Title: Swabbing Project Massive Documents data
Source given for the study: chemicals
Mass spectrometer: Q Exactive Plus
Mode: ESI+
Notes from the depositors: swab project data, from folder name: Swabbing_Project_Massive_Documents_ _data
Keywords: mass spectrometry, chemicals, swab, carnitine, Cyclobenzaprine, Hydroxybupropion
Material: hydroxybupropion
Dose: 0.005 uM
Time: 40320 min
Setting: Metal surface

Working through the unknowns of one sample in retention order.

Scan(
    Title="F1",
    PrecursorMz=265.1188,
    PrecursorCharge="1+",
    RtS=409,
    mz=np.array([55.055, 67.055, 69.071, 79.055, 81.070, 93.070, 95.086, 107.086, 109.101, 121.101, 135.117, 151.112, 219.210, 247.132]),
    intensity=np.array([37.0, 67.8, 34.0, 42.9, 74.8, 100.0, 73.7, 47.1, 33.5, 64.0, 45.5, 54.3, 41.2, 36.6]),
    ion=["C4H7+", "C5H7+", "C5H9+", "C6H7+", "C6H9+", "C7H9+", "C7H11+", "C8H11+", "C8H13+", "", "C10H15+", "C10H15O+", "", ""]
)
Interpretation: Ion formula C13H17N2O4+; adduct and structure open. This scan alone may not settle the call. Estimated probability 0.93.

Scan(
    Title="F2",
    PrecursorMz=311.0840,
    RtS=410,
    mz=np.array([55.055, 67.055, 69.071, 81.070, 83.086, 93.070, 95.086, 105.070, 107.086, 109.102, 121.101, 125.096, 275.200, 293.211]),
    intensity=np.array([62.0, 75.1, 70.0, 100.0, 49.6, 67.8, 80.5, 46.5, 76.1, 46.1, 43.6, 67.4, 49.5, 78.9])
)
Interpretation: Low-mass fragments fit 109.102 C8H13+, 107.086 C8H11+, 105.070 C8H9+, 95.086 C7H11+, 93.070 C7H9+, 83.086 C6H11+, 81.070 C6H9+, 69.071 C5H9+, 67.055 C5H7+, 55.055 C4H7+.

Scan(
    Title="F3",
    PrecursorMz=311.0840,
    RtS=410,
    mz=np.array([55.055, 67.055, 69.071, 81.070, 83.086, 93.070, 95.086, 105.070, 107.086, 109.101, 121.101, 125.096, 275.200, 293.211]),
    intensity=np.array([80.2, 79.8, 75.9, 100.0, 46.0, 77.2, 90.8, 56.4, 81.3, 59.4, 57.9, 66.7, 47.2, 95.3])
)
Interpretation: Low-mass fragments fit 109.101 C8H13+, 107.086 C8H11+, 105.070 C8H9+, 95.086 C7H11+, 93.070 C7H9+, 83.086 C6H11+, 81.070 C6H9+, 69.071 C5H9+, 67.055 C5H7+, 55.055 C4H7+.

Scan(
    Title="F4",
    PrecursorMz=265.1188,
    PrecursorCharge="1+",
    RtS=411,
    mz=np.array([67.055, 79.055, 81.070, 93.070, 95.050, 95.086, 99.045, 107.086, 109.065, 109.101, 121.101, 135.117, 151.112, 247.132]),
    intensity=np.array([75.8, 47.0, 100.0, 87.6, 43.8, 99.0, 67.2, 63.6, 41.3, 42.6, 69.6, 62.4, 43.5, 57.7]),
    ion=["C5H7+", "C6H7+", "C6H9+", "C7H9+", "C6H7O+", "C7H11+", "C5H7O2+", "C8H11+", "C7H9O+", "C8H13+", "", "C10H15+", "C10H15O+", ""]
)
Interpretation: Ion formula C13H17N2O4+; adduct and structure open. This scan alone may not settle the call. Estimated probability 0.93.

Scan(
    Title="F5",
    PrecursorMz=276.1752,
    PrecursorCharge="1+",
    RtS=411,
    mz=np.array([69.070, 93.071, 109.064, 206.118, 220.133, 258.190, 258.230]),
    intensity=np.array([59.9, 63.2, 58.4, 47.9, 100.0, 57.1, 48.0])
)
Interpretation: Ion formula C20H22N+; adduct and structure open. This scan alone may not settle the call.

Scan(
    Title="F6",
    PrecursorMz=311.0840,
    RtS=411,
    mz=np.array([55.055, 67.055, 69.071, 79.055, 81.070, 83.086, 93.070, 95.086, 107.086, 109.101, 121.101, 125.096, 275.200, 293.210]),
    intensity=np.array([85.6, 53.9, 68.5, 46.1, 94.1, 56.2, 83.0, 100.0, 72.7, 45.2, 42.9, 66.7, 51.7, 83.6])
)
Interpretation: Low-mass fragments fit 109.101 C8H13+, 107.086 C8H11+, 95.086 C7H11+, 93.070 C7H9+, 83.086 C6H11+, 81.070 C6H9+, 79.055 C6H7+, 69.071 C5H9+, 67.055 C5H7+, 55.055 C4H7+. Formula candidates: C19H16ClO2+ (89% of fragment height); C18H16O3P+ (89% of fragment height).

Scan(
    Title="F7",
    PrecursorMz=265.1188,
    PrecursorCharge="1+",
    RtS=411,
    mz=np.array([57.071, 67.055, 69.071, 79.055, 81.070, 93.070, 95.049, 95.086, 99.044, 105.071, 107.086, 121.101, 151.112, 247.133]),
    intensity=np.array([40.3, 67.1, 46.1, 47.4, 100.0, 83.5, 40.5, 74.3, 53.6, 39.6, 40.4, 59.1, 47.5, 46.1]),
    ion=["C4H9+", "C5H7+", "C5H9+", "C6H7+", "C6H9+", "C7H9+", "C6H7O+", "C7H11+", "C5H7O2+", "C8H9+", "C8H11+", "", "C10H15O+", ""]
)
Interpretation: Ion formula C13H17N2O4+; adduct and structure open. This scan alone may not settle the call. Estimated probability 0.93.

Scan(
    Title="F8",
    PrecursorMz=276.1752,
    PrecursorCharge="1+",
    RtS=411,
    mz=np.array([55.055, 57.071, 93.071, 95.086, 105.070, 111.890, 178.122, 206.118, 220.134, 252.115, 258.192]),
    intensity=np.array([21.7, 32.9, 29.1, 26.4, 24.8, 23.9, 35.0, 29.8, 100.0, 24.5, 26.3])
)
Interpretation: Tentative composition C20H22N+. This scan alone may not settle the call.

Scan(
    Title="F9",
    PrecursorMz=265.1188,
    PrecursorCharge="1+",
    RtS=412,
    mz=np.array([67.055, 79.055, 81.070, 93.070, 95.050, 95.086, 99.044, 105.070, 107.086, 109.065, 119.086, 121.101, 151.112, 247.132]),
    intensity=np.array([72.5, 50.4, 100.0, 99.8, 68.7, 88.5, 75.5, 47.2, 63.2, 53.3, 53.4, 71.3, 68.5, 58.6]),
    ion=["C5H7+", "C6H7+", "C6H9+", "C7H9+", "C6H7O+", "C7H11+", "C5H7O2+", "C8H9+", "C8H11+", "C7H9O+", "C9H11+", "", "C10H15O+", ""]
)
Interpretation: Ion formula C13H17N2O4+; adduct and structure open. This scan alone may not settle the call. Estimated probability 0.93.

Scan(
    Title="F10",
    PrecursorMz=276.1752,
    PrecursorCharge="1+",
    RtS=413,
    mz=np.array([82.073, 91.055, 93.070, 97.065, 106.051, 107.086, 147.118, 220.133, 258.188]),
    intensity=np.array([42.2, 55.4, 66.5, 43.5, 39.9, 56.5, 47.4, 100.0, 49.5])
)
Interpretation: Ion formula C20H22N+; adduct and structure open. This scan alone may not settle the call.

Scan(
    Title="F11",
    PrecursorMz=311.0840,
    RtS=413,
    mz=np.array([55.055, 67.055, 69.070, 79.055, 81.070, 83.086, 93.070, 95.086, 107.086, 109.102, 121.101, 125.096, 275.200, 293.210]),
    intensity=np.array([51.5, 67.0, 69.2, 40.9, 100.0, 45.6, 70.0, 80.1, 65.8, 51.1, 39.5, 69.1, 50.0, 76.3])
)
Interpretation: Low-mass fragments fit 109.102 C8H13+, 107.086 C8H11+, 95.086 C7H11+, 93.070 C7H9+, 83.086 C6H11+, 81.070 C6H9+, 79.055 C6H7+, 69.070 C5H9+, 67.055 C5H7+, 55.055 C4H7+.

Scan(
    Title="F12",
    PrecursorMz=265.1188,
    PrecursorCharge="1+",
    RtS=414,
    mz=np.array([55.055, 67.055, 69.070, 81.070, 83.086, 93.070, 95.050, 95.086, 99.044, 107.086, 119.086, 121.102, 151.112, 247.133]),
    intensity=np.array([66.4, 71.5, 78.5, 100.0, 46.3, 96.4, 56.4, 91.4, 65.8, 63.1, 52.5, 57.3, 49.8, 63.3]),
    ion=["C4H7+", "C5H7+", "C5H9+", "C6H9+", "C6H11+", "C7H9+", "C6H7O+", "C7H11+", "C5H7O2+", "C8H11+", "C9H11+", "", "C10H15O+", ""]
)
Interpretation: Ion formula C13H17N2O4+; adduct and structure open. This scan alone may not settle the call. Estimated probability 0.93.

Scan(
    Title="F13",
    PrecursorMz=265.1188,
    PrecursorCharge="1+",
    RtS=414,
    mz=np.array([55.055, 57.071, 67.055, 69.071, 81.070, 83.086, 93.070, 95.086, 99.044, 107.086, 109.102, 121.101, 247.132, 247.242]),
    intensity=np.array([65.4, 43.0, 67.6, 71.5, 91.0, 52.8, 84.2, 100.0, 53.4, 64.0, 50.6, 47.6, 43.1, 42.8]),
    ion=["C4H7+", "C4H9+", "C5H7+", "C5H9+", "C6H9+", "C6H11+", "C7H9+", "C7H11+", "C5H7O2+", "C8H11+", "C8H13+", "", "", ""]
)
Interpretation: Ion formula C13H17N2O4+; adduct and structure open. This scan alone may not settle the call. Estimated probability 0.93.

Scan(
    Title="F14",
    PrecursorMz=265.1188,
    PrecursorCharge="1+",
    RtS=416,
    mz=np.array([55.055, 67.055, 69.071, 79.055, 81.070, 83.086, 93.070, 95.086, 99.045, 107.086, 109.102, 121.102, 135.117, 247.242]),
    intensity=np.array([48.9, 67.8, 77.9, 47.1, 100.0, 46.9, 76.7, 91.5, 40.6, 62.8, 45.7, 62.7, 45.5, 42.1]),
    ion=["C4H7+", "C5H7+", "C5H9+", "C6H7+", "C6H9+", "C6H11+", "C7H9+", "C7H11+", "C5H7O2+", "C8H11+", "C8H13+", "", "C10H15+", ""]
)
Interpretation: Ion formula C13H17N2O4+; adduct and structure open. This scan alone may not settle the call. Estimated probability 0.93.

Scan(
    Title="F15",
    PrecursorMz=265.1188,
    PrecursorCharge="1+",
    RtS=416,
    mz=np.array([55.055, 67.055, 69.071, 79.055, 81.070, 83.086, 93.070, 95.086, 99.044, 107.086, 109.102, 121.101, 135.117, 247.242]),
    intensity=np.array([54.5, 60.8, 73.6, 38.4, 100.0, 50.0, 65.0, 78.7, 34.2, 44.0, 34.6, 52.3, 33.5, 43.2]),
    ion=["C4H7+", "C5H7+", "C5H9+", "C6H7+", "C6H9+", "C6H11+", "C7H9+", "C7H11+", "C5H7O2+", "C8H11+", "C8H13+", "", "C10H15+", ""]
)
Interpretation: Ion formula C13H17N2O4+; adduct and structure open. This scan alone may not settle the call. Estimated probability 0.93.

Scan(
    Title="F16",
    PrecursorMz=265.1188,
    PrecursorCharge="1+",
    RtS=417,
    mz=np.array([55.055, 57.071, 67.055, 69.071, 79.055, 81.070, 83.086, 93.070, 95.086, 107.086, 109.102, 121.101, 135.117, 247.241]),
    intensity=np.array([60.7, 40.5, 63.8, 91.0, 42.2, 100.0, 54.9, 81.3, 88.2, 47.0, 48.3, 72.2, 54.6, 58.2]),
    ion=["C4H7+", "C4H9+", "C5H7+", "C5H9+", "C6H7+", "C6H9+", "C6H11+", "C7H9+", "C7H11+", "C8H11+", "C8H13+", "", "C10H15+", ""]
)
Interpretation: Ion formula C13H17N2O4+; adduct and structure open. This scan alone may not settle the call. Estimated probability 0.93.

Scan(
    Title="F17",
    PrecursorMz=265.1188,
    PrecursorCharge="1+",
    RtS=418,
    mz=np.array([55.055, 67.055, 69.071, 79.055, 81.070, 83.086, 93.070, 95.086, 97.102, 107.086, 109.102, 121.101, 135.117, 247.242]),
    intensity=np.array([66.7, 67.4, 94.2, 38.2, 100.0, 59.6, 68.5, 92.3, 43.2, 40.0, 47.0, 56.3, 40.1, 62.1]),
    ion=["C4H7+", "C5H7+", "C5H9+", "C6H7+", "C6H9+", "C6H11+", "C7H9+", "C7H11+", "C7H13+", "C8H11+", "C8H13+", "", "C10H15+", ""]
)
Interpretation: Ion formula C13H17N2O4+; adduct and structure open. This scan alone may not settle the call. Estimated probability 0.93.

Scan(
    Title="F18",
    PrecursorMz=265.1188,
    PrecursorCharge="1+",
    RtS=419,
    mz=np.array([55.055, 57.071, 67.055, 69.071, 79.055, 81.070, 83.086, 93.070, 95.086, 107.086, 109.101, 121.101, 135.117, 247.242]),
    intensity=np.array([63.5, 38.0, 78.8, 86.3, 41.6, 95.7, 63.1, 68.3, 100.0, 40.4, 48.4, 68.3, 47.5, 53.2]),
    ion=["C4H7+", "C4H9+", "C5H7+", "C5H9+", "C6H7+", "C6H9+", "C6H11+", "C7H9+", "C7H11+", "C8H11+", "C8H13+", "", "C10H15+", ""]
)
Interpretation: Ion formula C13H17N2O4+; adduct and structure open. This scan alone may not settle the call. Estimated probability 0.93.

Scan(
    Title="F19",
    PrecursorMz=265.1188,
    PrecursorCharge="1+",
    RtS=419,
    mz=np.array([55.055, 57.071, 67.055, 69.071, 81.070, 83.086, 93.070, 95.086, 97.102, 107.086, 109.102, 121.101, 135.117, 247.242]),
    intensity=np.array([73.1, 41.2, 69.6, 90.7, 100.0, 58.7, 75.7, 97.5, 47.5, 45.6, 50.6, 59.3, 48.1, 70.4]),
    ion=["C4H7+", "C4H9+", "C5H7+", "C5H9+", "C6H9+", "C6H11+", "C7H9+", "C7H11+", "C7H13+", "C8H11+", "C8H13+", "", "C10H15+", ""]
)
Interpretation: Ion formula C13H17N2O4+; adduct and structure open. This scan alone may not settle the call. Estimated probability 0.93.

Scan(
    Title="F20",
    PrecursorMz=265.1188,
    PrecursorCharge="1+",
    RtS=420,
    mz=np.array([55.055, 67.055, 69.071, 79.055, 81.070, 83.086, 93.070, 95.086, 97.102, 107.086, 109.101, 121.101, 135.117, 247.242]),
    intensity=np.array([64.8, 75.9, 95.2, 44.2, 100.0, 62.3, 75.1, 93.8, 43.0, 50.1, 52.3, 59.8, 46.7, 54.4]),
    ion=["C4H7+", "C5H7+", "C5H9+", "C6H7+", "C6H9+", "C6H11+", "C7H9+", "C7H11+", "C7H13+", "C8H11+", "C8H13+", "", "C10H15+", ""]
)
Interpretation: Ion formula C13H17N2O4+; adduct and structure open. This scan alone may not settle the call. Estimated probability 0.93.

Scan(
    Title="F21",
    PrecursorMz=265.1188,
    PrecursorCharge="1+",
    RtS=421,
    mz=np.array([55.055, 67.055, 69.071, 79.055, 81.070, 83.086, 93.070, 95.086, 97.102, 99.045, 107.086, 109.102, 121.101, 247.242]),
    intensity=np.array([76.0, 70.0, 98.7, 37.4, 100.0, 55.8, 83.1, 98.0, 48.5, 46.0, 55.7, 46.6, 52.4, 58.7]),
    ion=["C4H7+", "C5H7+", "C5H9+", "C6H7+", "C6H9+", "C6H11+", "C7H9+", "C7H11+", "C7H13+", "C5H7O2+", "C8H11+", "C8H13+", "", ""]
)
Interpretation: Ion formula C13H17N2O4+; adduct and structure open. This scan alone may not settle the call. Estimated probability 0.93.

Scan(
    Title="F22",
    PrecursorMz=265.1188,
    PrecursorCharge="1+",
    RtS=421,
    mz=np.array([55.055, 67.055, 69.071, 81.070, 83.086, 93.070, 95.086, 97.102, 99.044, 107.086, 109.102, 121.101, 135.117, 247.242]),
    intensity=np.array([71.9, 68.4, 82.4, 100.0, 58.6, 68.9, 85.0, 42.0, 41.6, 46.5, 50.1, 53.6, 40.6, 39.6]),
    ion=["C4H7+", "C5H7+", "C5H9+", "C6H9+", "C6H11+", "C7H9+", "C7H11+", "C7H13+", "C5H7O2+", "C8H11+", "C8H13+", "", "C10H15+", ""]
)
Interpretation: Ion formula C13H17N2O4+; adduct and structure open. This scan alone may not settle the call. Estimated probability 0.93.

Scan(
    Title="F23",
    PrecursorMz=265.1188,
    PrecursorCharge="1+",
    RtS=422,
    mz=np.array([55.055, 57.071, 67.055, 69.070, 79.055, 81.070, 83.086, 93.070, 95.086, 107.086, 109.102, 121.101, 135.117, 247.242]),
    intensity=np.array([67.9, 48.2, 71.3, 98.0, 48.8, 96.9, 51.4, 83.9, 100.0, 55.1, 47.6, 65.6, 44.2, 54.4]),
    ion=["C4H7+", "C4H9+", "C5H7+", "C5H9+", "C6H7+", "C6H9+", "C6H11+", "C7H9+", "C7H11+", "C8H11+", "C8H13+", "", "C10H15+", ""]
)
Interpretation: Ion formula C13H17N2O4+; adduct and structure open. This scan alone may not settle the call. Estimated probability 0.93.

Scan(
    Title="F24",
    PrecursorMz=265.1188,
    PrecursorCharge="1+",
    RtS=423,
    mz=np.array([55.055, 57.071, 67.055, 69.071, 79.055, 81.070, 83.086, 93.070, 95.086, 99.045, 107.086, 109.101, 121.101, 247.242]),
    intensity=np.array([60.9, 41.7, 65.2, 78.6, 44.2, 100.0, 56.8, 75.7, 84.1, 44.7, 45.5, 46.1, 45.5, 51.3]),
    ion=["C4H7+", "C4H9+", "C5H7+", "C5H9+", "C6H7+", "C6H9+", "C6H11+", "C7H9+", "C7H11+", "C5H7O2+", "C8H11+", "C8H13+", "", ""]
)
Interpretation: Ion formula C13H17N2O4+; adduct and structure open. This scan alone may not settle the call. Estimated probability 0.93.

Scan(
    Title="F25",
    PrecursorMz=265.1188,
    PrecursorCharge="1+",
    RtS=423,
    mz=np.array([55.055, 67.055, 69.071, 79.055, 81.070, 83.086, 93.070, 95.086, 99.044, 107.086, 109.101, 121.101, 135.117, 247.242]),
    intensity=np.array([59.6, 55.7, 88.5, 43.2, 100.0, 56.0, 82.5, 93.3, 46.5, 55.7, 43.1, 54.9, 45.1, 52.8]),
    ion=["C4H7+", "C5H7+", "C5H9+", "C6H7+", "C6H9+", "C6H11+", "C7H9+", "C7H11+", "C5H7O2+", "C8H11+", "C8H13+", "", "C10H15+", ""]
)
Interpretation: Ion formula C13H17N2O4+; adduct and structure open. This scan alone may not settle the call. Estimated probability 0.93.

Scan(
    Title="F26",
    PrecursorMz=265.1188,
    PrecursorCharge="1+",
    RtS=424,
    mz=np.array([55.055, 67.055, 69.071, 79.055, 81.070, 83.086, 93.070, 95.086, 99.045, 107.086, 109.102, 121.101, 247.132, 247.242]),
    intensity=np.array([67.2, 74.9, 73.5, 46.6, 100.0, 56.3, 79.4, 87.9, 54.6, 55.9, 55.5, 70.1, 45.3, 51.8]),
    ion=["C4H7+", "C5H7+", "C5H9+", "C6H7+", "C6H9+", "C6H11+", "C7H9+", "C7H11+", "C5H7O2+", "C8H11+", "C8H13+", "", "", ""]
)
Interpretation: Ion formula C13H17N2O4+; adduct and structure open. This scan alone may not settle the call. Estimated probability 0.93.

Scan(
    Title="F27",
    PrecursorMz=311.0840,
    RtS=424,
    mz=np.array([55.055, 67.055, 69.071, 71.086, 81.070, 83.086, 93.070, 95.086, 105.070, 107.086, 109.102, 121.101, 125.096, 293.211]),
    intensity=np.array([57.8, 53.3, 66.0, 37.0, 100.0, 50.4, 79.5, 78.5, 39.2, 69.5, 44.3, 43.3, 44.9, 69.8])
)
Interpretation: Low-mass fragments fit 109.102 C8H13+, 107.086 C8H11+, 105.070 C8H9+, 95.086 C7H11+, 93.070 C7H9+, 83.086 C6H11+, 81.070 C6H9+, 71.086 C5H11+, 69.071 C5H9+, 67.055 C5H7+, 55.055 C4H7+. Formula candidates: C18H16O3P+ (90% of fragment height); C19H16ClO2+ (90% of fragment height).

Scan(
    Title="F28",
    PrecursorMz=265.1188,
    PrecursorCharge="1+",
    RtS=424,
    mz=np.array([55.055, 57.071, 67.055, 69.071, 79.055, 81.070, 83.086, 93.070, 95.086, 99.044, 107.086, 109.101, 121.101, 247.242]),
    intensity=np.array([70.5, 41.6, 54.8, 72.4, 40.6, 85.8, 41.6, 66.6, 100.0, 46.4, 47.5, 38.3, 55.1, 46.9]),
    ion=["C4H7+", "C4H9+", "C5H7+", "C5H9+", "C6H7+", "C6H9+", "C6H11+", "C7H9+", "C7H11+", "C5H7O2+", "C8H11+", "C8H13+", "", ""]
)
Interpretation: Ion formula C13H17N2O4+; adduct and structure open. This scan alone may not settle the call. Estimated probability 0.93.

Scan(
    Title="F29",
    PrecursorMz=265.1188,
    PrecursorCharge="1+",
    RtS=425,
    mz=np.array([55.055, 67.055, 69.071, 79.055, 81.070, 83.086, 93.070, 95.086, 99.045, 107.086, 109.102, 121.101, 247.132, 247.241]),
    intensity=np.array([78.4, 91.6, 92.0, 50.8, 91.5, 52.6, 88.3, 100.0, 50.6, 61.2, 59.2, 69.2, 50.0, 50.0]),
    ion=["C4H7+", "C5H7+", "C5H9+", "C6H7+", "C6H9+", "C6H11+", "C7H9+", "C7H11+", "C5H7O2+", "C8H11+", "C8H13+", "", "", ""]
)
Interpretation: Ion formula C13H17N2O4+; adduct and structure open. This scan alone may not settle the call. Estimated probability 0.93.
